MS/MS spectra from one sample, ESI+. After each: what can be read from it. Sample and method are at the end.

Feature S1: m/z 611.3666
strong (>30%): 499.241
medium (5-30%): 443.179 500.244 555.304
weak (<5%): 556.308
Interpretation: Tentative composition C40H52O3P+. Class: Benzene and substituted derivatives. (p = 0.66). It comes off at 974 s.
Fragment ions: 555.304 C36H44O3P+ (loss of C4H8); 499.241 C32H36O3P+; 443.179 C28H28O3P+
Chance of each structure for C40H51O3P [M+H]+: CC(C)(C)c1ccc(OP(Oc2ccc(-c3ccccc3)cc2)Oc2ccc(C(C)(C)C)cc2C(C)(C)C)c(C(C)(C)C)c1 (in silico): 0.10; not listed: 0.90

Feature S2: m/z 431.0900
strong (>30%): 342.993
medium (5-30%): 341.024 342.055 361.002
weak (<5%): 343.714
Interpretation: Likely inorganic or metal-containing ion. A better scan would help confirm this. (p = 0.57). It comes off at 976 s.

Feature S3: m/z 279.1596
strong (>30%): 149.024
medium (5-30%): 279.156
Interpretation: Ion C16H23O4+, likely [M+H]+ of C16H22O4; structure open. Class: Benzene and substituted derivatives. (p = 0.83). It comes off at 984 s.
Fragment ions: 149.024 C8H5O3+
Chance of each structure for C16H22O4 [M+H]+: Diisobutyl phthalate, CC(C)COC(=O)c1ccccc1C(=O)OCC(C)C: 0.21; Octyl hydrogen phthalate, CCCCCCCCOC(=O)c1ccccc1C(=O)O: 0.06; Dibutyl phthalate, CCCCOC(=O)c1ccccc1C(=O)OCCCC: 0.06; not listed: 0.67

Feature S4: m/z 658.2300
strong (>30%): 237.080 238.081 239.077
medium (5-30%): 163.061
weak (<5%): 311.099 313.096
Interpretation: Candidate ion formulas, none certain: C37H40NO6S2+ (score 0.38, explains 100%). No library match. It comes off at 988 s.

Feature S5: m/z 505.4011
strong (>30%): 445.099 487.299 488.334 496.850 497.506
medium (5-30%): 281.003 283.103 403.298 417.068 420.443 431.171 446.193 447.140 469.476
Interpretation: Tentative composition C30H53N2O4+. A better scan would help confirm this. Some main peaks are unassigned, so the spectrum may be mixed. It comes off at 996 s.

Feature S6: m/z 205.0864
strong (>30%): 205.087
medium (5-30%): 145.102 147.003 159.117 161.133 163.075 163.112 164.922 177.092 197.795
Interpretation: Tentative composition C12H13O3+. A better scan would help confirm this. It comes off at 999 s.

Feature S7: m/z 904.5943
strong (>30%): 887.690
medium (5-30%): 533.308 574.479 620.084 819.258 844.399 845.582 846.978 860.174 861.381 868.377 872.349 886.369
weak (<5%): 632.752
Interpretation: Tentative composition C47H87NO13P+. Some main peaks are unassigned, so the spectrum may be mixed. It comes off at 1014 s.

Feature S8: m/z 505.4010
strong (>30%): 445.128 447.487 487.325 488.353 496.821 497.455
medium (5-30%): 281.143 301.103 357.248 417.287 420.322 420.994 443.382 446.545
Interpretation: Tentative composition C30H53N2O4+. A better scan would help confirm this. Some main peaks are unassigned, so the spectrum may be mixed. It comes off at 1020 s.

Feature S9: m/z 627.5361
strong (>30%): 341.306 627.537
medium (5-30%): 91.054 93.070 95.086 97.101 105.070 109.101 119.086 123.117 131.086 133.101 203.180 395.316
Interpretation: Tentative composition C41H71O4+. It comes off at 1020 s.
Fragment ions: 627.537 C41H71O4+ precursor; 395.316 C24H43O4+; 341.306 C21H41O3+; 203.180 C15H23+; 133.101 C10H13+; 131.086 C10H11+; 123.117 C9H15+; 119.086 C9H11+; 109.101 C8H13+; 105.070 C8H9+; 97.101 C7H13+; 95.086 C7H11+; 93.070 C7H9+; 91.054 C7H7+

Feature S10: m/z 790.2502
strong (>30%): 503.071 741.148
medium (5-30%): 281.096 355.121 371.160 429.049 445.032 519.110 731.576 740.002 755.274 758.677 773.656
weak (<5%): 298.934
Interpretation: Likely siloxane background ion. A better scan would help confirm this. (p = 0.93). It comes off at 1022 s.

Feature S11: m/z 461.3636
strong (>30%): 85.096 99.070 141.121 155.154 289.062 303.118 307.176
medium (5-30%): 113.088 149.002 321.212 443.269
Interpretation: Tentative composition C29H49O4+. A better scan would help confirm this. Some main peaks are unassigned, so the spectrum may be mixed. It comes off at 1024 s.

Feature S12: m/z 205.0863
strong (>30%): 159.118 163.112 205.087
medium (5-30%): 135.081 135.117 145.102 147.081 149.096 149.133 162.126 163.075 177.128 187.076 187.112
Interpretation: Tentative composition C12H13O3+. A better scan would help confirm this. It comes off at 1027 s.

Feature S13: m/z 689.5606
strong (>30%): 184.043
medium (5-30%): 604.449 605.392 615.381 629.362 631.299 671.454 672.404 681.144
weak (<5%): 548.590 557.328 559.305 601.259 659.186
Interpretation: Tentative composition C38H78N2O6P+. A better scan would help confirm this. It comes off at 1030 s.

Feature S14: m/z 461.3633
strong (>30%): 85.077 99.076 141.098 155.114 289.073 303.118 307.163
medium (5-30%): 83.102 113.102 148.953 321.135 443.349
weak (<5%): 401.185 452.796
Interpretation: The ion is C29H49O4+. A better scan would help confirm this. Some main peaks are unassigned, so the spectrum may be mixed. It comes off at 1047 s.

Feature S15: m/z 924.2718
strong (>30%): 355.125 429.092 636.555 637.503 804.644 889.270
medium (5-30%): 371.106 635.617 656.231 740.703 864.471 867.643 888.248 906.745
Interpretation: Likely siloxane background ion. A better scan would help confirm this. (p = 0.93). It comes off at 1050 s.

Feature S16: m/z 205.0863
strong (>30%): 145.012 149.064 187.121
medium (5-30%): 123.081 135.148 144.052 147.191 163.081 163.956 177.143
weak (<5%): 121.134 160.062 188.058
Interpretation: Tentative composition C12H13O3+. A better scan would help confirm this. Some main peaks are unassigned, so the spectrum may be mixed. It comes off at 1057 s.

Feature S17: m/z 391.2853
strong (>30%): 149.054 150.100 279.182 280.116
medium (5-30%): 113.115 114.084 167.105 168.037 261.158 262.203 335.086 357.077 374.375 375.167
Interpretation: The ion is C24H39O4+. A better scan would help confirm this. Some main peaks are unassigned, so the spectrum may be mixed. It comes off at 1063 s.

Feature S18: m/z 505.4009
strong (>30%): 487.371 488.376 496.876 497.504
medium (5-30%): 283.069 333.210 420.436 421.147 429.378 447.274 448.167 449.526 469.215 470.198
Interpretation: Tentative composition C30H53N2O4+. A better scan would help confirm this. Some main peaks are unassigned, so the spectrum may be mixed. It comes off at 1066 s.

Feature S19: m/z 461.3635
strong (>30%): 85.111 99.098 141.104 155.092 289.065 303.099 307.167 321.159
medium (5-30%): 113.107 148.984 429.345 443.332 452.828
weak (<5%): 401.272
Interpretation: Tentative composition C29H49O4+. A better scan would help confirm this. Some main peaks are unassigned, so the spectrum may be mixed. It comes off at 1070 s.

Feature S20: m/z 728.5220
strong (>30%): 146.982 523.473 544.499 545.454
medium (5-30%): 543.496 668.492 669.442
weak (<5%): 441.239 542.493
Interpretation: Ion C38H76NNaO8P+, likely [M+Na]+ of C38H76NO8P; structure open. Class: Glycerophospholipids. (p = 0.88). It comes off at 1082 s.
Fragment ions: 545.454 C33H62NaO4+; 523.473 C33H63O4+; 146.982 C2H5NaO4P+

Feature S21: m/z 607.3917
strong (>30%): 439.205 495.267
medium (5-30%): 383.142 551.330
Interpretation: Ion C38H56O4P+, likely [M+H]+ of C38H55O4P; structure open. Class: Organic phosphoric acids and derivatives. (p = 0.88). It comes off at 1088 s.
Fragment ions: 551.330 C34H48O4P+ (loss of C4H8); 495.267 C30H40O4P+; 439.205 C26H32O4P+; 383.142 C22H24O4P+
Chance of each structure for C38H55O4P [M+H]+: CC(C)(C)c1ccc(OP(=O)(Oc2ccc(C(C)(C)C)cc2C(C)(C)C)Oc2ccc(C(C)(C)C)cc2C(C)(C)C)cc1 (in silico): 0.16; (2-tert-butylphenyl) bis(2,4-ditert-butylphenyl) phosphate, CC(C)(C)c1ccc(OP(=O)(Oc2ccccc2C(C)(C)C)Oc2ccc(C(C)(C)C)cc2C(C)(C)C)c(C(C)(C)C)c1: 0.04; not listed: 0.80

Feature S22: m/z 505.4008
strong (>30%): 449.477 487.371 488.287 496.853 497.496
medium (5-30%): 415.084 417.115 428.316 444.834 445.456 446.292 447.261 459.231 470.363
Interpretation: Tentative composition C30H53N2O4+. A better scan would help confirm this. Some main peaks are unassigned, so the spectrum may be mixed. It comes off at 1089 s.

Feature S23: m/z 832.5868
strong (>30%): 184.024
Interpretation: A weak lead: PC 40:7, C48H82NO8P, [M+H]+. A better scan would help confirm this. (p = 0.66). It comes off at 1092 s.
Fragment ions: 184.024 C7H6NO5+

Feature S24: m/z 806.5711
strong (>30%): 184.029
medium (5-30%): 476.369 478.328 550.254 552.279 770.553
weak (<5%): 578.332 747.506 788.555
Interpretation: Tentative composition C46H81NO8P+. (p = 0.61). It comes off at 1096 s.
Fragment ions: 770.553 C46H77NO6P+ (loss of 2 H2O); 184.029 C8H9O3P+•

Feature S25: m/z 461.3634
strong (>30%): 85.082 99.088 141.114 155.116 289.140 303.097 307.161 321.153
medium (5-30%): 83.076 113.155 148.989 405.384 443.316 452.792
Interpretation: The ion is C29H49O4+. A better scan would help confirm this. Some main peaks are unassigned, so the spectrum may be mixed. It comes off at 1104 s.

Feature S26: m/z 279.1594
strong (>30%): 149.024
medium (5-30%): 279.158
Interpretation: Ion C16H23O4+, likely [M+H]+ of C16H22O4; structure open. Class: Benzene and substituted derivatives. (p = 0.84). It comes off at 1105 s.
Fragment ions: 279.158 C16H23O4+ precursor; 149.024 C8H5O3+
Chance of each structure for C16H22O4 [M+H]+: Octyl hydrogen phthalate, CCCCCCCCOC(=O)c1ccccc1C(=O)O: 0.30; Dibutyl phthalate, CCCCOC(=O)c1ccccc1C(=O)OCCCC: 0.06; Diisobutyl phthalate, CC(C)COC(=O)c1ccccc1C(=O)OCC(C)C: 0.06; not listed: 0.58

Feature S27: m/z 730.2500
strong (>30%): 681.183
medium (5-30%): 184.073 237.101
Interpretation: Candidate ion formulas, none certain: C39H40NO13+ (score 0.41, explains 75%). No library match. It comes off at 1110 s.

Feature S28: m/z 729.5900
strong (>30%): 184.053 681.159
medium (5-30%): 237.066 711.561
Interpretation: Ion C41H82N2O6P+, likely [M+H]+ of C41H81N2O6P; structure open. A better scan would help confirm this. (p = 0.75). It comes off at 1111 s.

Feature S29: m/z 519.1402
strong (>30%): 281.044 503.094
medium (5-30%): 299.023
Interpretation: Likely siloxane background ion. A better scan would help confirm this. (p = 0.93). It comes off at 1113 s.

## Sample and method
Source: Homo sapiens
MS platform: LTQ Velos ETD
This injection: material: cerebrospinal fluid; clinical group: reference population, no known metabolic disease; method: LC-MS/MS lipidomics, positive mode
Study: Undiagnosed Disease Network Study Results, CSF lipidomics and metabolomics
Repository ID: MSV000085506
